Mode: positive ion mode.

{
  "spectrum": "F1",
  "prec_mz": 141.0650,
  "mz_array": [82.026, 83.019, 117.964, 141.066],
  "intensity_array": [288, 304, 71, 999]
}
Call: Tentative composition C6H9N2O2+. Retention 0.9 min.

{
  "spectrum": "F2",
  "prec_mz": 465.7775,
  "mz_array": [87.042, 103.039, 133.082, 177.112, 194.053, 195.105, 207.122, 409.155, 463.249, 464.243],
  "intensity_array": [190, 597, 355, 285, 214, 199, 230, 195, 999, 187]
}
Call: By mass alone: 103.039 C4H7O3+. Retention 3.4 min.

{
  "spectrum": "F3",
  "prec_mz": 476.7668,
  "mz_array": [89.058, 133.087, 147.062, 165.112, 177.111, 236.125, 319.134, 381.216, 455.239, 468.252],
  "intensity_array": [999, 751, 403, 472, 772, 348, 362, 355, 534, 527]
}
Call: Not annotated. Retention 3.4 min.

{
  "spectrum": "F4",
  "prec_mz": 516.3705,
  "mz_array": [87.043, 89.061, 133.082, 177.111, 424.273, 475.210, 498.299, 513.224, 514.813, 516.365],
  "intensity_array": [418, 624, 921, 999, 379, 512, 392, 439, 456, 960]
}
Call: By mass alone: 89.061 C4H9O2+, 87.043 C4H7O2+. Commonly read as 89.061 (polyethylene glycol unit), though other structures fit. Retention 3.4 min.

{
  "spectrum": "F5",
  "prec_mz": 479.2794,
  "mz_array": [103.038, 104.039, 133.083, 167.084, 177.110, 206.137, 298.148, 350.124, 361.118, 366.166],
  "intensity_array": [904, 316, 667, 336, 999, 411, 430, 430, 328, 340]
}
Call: By mass alone: 103.038 C4H7O3+. Retention 3.4 min.

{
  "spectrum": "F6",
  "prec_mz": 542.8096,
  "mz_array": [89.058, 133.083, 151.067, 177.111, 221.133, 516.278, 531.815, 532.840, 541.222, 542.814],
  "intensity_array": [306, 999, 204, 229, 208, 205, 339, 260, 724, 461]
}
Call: By mass alone: 89.058 C4H9O2+. Commonly read as 89.058 (polyethylene glycol unit), though other structures fit. Retention 3.5 min.

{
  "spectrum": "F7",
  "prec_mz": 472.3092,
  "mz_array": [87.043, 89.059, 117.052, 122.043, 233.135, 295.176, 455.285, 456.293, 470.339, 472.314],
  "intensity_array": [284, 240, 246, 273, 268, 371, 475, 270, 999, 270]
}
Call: Losses from the precursor: NH3 to 455.285. By mass alone: 89.059 C4H9O2+, 87.043 C4H7O2+. Commonly read as 89.059 (polyethylene glycol unit), though other structures fit. Retention 3.6 min.

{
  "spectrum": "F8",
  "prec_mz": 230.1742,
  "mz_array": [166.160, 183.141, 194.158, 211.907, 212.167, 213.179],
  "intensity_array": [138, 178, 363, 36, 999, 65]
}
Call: Tentative composition C12H24NO3+. Estimated probability 0.73. Retention 3.7 min.
Fragment ions: m/z 166.160 C11H20N+ (loss of CH2O2 + H2O); m/z 212.167 C12H22NO2+ (loss of H2O)
Possible structures for C12H23NO3 [M+H]+ (probability): 11% 7-butyl-1,2,3,5,6,7,8,8a-octahydroindolizine-1,2,8-triol, CCCCC1CCN2CC(O)C(O)C2C1O; 89% something else

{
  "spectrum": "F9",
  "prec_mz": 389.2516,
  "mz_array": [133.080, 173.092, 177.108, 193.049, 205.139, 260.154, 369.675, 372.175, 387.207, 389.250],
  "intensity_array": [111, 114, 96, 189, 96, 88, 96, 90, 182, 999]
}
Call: No annotation. Retention 3.7 min.

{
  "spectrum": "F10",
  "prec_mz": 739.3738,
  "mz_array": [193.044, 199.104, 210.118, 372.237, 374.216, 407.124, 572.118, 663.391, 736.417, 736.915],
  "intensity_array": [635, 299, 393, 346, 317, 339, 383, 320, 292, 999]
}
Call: Tentative composition C34H59O17+. This ion alone may not settle the call. Some main peaks are unassigned, so the spectrum may be mixed. Retention 3.7 min.

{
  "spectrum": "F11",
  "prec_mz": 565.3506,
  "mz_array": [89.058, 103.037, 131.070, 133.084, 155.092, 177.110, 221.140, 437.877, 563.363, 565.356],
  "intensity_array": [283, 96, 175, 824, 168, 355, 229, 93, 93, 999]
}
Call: By mass alone: 103.037 C4H7O3+, 89.058 C4H9O2+. Commonly read as 89.058 (polyethylene glycol unit), though other structures fit. Retention 3.9 min.

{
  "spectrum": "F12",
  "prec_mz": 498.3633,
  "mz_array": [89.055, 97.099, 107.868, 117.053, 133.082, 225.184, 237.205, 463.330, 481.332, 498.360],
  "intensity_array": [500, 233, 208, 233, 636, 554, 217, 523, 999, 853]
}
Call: Losses from the precursor: H2O + NH3 to 463.330. By mass alone: 117.053 C5H9O3+, 97.099 C7H13+. Retention 4.8 min.

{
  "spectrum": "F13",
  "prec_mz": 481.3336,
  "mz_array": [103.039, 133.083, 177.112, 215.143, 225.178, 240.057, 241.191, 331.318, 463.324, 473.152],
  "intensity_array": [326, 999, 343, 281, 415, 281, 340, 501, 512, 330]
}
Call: Losses from the precursor: H2O to 463.324. Retention 4.8 min.

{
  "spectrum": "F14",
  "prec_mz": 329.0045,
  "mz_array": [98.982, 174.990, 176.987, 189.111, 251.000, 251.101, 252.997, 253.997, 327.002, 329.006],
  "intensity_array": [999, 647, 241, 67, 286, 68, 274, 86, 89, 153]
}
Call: Tentative composition C9H19Cl3O4P+. What was isolated is the M+2 isotope of that ion. Estimated probability 0.50. Retention 5.0 min.

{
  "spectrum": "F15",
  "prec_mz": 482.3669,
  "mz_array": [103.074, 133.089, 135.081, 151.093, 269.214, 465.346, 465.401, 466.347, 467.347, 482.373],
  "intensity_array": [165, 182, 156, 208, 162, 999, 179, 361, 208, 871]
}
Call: No confident match or formula. Retention 5.0 min.

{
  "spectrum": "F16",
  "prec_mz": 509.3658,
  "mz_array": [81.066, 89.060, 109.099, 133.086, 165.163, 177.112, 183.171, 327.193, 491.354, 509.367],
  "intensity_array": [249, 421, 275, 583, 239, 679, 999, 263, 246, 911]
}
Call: Losses from the precursor: H2O to 491.354. By mass alone: 89.060 C4H9O2+. Commonly read as 89.060 (polyethylene glycol unit), though other structures fit. Retention 5.1 min.

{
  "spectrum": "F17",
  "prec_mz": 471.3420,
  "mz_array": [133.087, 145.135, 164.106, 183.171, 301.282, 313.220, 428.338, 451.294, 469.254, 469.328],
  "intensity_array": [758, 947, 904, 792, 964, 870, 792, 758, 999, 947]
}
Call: Tentative composition C30H47O4+. This scan alone may not settle the call. Some main peaks are unassigned, so the spectrum may be mixed. Retention 5.8 min.

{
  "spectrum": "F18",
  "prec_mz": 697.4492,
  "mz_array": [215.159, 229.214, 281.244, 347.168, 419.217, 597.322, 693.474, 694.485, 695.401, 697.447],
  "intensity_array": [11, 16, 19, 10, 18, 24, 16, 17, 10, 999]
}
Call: Not annotated. Retention 6.7 min.

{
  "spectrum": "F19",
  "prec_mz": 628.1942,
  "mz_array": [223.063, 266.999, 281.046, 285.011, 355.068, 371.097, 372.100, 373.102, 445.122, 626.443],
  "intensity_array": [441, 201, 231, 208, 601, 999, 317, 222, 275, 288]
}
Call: Likely siloxane background ion. Estimated probability 0.95. Retention 8.2 min.

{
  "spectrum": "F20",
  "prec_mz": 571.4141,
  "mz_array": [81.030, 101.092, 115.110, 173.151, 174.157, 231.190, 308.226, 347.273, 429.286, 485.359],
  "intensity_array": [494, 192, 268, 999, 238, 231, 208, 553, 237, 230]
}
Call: No confident match or formula. Retention 8.6 min.

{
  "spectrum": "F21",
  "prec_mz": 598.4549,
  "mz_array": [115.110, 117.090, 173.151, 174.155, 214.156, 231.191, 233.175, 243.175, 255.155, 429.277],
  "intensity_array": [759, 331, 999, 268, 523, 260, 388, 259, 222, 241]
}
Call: Tentative composition C30H64NO10+. This scan alone may not settle the call. Estimated probability 0.72. Retention 8.9 min.
Fragment ions: m/z 115.110 C7H15O+; m/z 117.090 C6H13O2+; m/z 173.151 C10H21O2+; m/z 233.175 C12H25O4+; m/z 243.175 C17H23O+

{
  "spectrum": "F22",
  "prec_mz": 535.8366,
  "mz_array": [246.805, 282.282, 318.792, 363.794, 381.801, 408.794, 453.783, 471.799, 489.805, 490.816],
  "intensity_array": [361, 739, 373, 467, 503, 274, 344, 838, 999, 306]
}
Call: Losses from the precursor: CH3NO to 490.816. Retention 9.8 min.

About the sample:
Organism or sample type: Homo sapiens
Mass spectrometer: maXis
Preparation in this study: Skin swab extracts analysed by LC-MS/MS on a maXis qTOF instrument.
Material: skin swab extract
Data set: skin swabs
MassIVE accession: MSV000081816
